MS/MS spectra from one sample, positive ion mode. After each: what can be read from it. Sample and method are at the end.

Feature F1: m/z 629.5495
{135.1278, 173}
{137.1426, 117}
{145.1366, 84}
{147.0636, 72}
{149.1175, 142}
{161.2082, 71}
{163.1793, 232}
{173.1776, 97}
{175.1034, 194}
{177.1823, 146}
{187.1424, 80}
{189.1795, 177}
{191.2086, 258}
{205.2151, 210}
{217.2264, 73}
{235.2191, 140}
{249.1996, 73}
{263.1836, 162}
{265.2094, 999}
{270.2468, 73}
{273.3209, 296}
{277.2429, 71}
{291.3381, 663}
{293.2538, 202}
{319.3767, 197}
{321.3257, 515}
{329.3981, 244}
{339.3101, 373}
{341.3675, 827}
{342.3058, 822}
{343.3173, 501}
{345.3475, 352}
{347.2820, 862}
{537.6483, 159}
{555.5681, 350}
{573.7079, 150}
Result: Composition C41H73O4+; not identified further. A better scan would help confirm this. Eluted at 2845 s.

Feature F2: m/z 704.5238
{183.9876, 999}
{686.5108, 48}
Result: Ion formula probably C38H75NO8P+. A better scan would help confirm this. Eluted at 2854 s.

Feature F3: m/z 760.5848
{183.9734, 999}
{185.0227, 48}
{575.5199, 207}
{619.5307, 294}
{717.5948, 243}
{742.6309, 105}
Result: Composition C42H83NO8P+; not identified further. Much of the strong signal is not assigned to this ion. Eluted at 2859 s.

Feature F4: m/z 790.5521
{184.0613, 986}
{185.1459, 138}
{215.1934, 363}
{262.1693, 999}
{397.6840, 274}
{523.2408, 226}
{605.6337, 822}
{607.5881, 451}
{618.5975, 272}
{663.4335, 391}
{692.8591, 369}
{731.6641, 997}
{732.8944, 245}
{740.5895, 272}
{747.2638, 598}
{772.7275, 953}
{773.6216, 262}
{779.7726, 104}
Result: Ion formula probably C42H79NO10P+. What was isolated is the M+2 isotope of that ion. Eluted at 2865 s.

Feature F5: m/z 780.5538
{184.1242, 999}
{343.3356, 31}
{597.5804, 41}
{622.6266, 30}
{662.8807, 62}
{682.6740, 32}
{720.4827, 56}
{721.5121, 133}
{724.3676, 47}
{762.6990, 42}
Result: Ion formula probably C44H79NO8P+. Eluted at 2868 s.

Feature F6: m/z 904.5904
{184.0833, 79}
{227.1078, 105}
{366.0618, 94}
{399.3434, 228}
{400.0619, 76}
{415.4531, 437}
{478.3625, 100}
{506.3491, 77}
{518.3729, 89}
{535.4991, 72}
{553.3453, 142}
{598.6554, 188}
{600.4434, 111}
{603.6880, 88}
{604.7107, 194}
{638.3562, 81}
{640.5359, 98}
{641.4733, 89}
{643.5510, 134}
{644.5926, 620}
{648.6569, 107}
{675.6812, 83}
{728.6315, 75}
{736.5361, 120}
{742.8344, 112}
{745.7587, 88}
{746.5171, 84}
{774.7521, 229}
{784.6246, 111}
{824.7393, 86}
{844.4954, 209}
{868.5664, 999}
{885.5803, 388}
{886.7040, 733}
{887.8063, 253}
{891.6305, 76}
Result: Ion formula probably C47H87NO13P+. Eluted at 2870 s.

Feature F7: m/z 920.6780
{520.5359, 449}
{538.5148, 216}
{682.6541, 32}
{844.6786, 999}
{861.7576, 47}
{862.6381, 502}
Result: Ion formula probably C48H94N3O13+. A better scan would help confirm this. Eluted at 2873 s.

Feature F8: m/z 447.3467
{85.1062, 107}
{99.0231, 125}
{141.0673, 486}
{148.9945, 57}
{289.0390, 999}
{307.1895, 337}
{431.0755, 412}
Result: C28H47O4+; most likely C28H46O4 as [M+H]+. No structure assigned. Much of the strong signal is not assigned to this ion. Eluted at 2885 s.

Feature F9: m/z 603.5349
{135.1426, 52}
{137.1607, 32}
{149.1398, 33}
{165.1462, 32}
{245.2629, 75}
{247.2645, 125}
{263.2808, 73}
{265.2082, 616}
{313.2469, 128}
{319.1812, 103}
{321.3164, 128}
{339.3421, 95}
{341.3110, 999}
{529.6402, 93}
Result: Ion formula probably C39H71O4+. Eluted at 2894 s.

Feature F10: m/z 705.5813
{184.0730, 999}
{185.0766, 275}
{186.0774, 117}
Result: Tentatively the lipid PE-Cer 37:1;O2 (C39H79N2O6P, [M+H]+). What was isolated is the M+2 isotope of that ion. Eluted at 2919 s.

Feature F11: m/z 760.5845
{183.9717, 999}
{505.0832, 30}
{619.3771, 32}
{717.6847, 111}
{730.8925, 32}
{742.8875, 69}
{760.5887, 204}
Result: Ion formula probably C42H83NO8P+. A better scan would help confirm this. Much of the strong signal is not assigned to this ion. Eluted at 2922 s.

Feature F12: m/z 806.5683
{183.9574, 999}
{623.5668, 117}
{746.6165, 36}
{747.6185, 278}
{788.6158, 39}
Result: Ion formula probably C46H81NO8P+. Eluted at 2924 s.

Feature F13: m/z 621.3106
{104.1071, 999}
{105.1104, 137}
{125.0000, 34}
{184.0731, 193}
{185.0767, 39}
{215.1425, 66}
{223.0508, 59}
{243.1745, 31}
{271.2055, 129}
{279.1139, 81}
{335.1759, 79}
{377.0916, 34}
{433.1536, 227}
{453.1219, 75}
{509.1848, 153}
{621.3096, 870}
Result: C33H51O7P2+; most likely C33H50O7P2 as [M+H]+. No structure assigned. Eluted at 2939 s.

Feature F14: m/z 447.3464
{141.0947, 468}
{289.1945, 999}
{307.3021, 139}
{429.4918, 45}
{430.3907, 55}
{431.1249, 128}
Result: Ion formula probably C28H47O4+. A better scan would help confirm this. Much of the strong signal is not assigned to this ion. Eluted at 2946 s.

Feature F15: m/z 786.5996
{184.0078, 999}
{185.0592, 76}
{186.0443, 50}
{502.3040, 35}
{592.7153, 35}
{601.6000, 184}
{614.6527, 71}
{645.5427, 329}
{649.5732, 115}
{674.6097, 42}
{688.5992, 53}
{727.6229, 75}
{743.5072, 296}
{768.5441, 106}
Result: Ion formula probably C44H85NO8P+. Eluted at 2953 s.

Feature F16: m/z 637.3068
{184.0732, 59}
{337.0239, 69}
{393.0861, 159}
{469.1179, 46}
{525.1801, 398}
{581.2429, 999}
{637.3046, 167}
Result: Tentatively CC(C)(C)c1ccc(OP2(=O)OCC3(CO2)COP(=O)(Oc2ccc(C(C)(C)C)cc2C(C)(C)C)OC3)c(C(C)(C)C)c1 (C33H50O8P2, [M+H]+). A better scan would help confirm this. Eluted at 2956 s.
Peak formulas, by exact mass: 637.3046: precursor; 581.2429: C29H43O8P2+ (loss of C4H8); 525.1801: C25H35O8P2+; 469.1179: C21H27O8P2+; 393.0861: C15H23O8P2+; 337.0239: C11H15O8P2+
Possible structures for C33H50O8P2 [M+H]+ (probability): CC(C)(C)c1ccc(OP2(=O)OCC3(CO2)COP(=O)(Oc2ccc(C(C)(C)C)cc2C(C)(C)C)OC3)c(C(C)(C)C)c1 0.52; none of these 0.48

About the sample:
Organism or sample type: Homo sapiens
Acquired on: LTQ Orbitrap Velos
This injection: extract: MPLEx chloroform/methanol, organic phase (lipids); strain: Calu-3; treatment: mock infection; time: 12 h; material: cultured lung cells, lipid extract; method: lipidomics LC-MS/MS, positive mode, C18 column, LTQ Orbitrap Velos
Project: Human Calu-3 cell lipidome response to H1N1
